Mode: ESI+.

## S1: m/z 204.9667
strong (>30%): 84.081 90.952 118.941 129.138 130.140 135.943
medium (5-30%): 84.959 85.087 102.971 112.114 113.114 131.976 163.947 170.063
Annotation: Likely inorganic or metal-containing ion. Estimated probability 0.65. Observed at 560 s.

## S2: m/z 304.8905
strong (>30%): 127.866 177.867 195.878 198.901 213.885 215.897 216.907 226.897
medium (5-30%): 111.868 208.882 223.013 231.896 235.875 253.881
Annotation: Best ion formula, uncertain: C6H3BrNaO8+. Some main peaks are unassigned, so the spectrum may be mixed. Observed at 568 s.

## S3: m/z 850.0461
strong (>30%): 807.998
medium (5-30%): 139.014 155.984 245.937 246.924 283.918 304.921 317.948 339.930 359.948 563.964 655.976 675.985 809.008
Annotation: Mass differences fit C3H6 to 807.998. Low-mass fragments fit 139.014 C5H3N2O3+. Observed at 580 s.

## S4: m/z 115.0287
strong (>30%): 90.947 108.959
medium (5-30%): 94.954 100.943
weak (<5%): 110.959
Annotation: Likely inorganic or metal-containing ion. Estimated probability 0.80. Observed at 592 s.

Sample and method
Species: Mus musculus
MS platform: maXis
Preparation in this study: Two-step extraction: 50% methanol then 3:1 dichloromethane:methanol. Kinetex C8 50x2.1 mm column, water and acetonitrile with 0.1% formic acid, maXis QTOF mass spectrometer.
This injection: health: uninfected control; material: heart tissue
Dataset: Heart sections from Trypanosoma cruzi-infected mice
